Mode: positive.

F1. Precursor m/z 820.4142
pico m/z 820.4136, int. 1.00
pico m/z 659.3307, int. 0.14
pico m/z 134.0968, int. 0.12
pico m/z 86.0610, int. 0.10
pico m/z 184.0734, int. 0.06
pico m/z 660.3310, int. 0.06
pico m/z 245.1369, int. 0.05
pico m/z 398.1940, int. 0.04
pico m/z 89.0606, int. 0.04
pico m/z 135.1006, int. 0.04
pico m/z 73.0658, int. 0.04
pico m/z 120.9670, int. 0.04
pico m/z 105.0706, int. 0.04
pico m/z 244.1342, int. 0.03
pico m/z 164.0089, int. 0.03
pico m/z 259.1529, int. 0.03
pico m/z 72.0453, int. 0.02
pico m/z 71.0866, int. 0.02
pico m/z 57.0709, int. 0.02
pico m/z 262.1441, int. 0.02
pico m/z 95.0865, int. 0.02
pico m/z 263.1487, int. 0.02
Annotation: Small ions: 134.0968 C9H12N+, 105.0706 C8H9+, 95.0865 C7H11+, 89.0606 C4H9O2+, 86.0610 C4H8NO+, 73.0658 C4H9O+, 72.0453 C3H6NO+, 71.0866 C5H11+, 57.0709 C4H9+. Eluted at 16.6 min.

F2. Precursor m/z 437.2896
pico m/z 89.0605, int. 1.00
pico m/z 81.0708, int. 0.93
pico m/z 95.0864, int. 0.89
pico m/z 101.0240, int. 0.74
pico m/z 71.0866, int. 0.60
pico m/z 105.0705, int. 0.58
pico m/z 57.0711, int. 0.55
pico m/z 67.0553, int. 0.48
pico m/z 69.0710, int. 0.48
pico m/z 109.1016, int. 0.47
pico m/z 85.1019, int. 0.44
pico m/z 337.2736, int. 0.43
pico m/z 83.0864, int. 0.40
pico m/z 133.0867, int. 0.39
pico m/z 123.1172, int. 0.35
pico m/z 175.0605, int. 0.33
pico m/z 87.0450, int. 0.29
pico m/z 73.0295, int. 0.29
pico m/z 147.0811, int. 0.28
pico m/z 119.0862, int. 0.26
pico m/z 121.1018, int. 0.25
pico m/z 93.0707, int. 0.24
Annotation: Best ion formula, uncertain: C25H41O6+. Eluted at 16.6 min.
Peak assignments: 337.2736 C21H37O3+; 175.0605 C7H11O5+; 147.0811 C10H11O+; 123.1172 C9H15+; 121.1018 C9H13+; 119.0862 C9H11+; 109.1016 C8H13+; 105.0705 C8H9+; 101.0240 C4H5O3+; 95.0864 C7H11+; 93.0707 C7H9+; 87.0450 C4H7O2+; 85.1019 C6H13+; 83.0864 C6H11+; 81.0708 C6H9+; 73.0295 C3H5O2+; 71.0866 C5H11+; 69.0710 C5H9+; 67.0553 C5H7+; 57.0711 C4H9+

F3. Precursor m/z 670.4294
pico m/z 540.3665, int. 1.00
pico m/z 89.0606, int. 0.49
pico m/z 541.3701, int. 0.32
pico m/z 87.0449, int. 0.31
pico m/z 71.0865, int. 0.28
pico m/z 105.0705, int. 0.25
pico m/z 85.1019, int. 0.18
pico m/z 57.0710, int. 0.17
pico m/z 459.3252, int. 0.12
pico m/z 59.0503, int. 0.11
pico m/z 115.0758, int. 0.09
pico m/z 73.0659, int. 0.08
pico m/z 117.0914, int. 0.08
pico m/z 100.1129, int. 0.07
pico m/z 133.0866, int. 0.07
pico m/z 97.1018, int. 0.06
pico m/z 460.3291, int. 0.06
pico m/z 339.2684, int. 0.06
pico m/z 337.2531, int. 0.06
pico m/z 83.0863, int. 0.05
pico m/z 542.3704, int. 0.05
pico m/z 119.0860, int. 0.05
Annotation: Best ion formula, uncertain: C37H61NNaO8+. This ion alone may not settle the call. Eluted at 16.6 min.
Peak assignments: 540.3665 C31H51NNaO5+; 459.3252 C30H44NaO2+; 119.0860 C9H11+; 117.0914 C6H13O2+; 115.0758 C6H11O2+; 105.0705 C8H9+; 100.1129 C6H14N+; 97.1018 C7H13+; 87.0449 C4H7O2+; 85.1019 C6H13+; 83.0863 C6H11+; 73.0659 C4H9O+; 71.0865 C5H11+; 59.0503 C3H7O+; 57.0710 C4H9+

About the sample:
Organism: Fusarium fujikuroi
Instrument: Q Exactive
Study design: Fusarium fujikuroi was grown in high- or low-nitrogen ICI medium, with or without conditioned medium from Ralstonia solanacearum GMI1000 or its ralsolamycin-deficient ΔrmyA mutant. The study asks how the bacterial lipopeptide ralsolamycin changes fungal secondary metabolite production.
Medium: high-nitrogen ICI medium (60 mM NH4NO3)
Treatment: unconditioned medium control
Material: culture extract
Project: Fusarium
Tags: Co-Culture 10% ICI 100% ICI
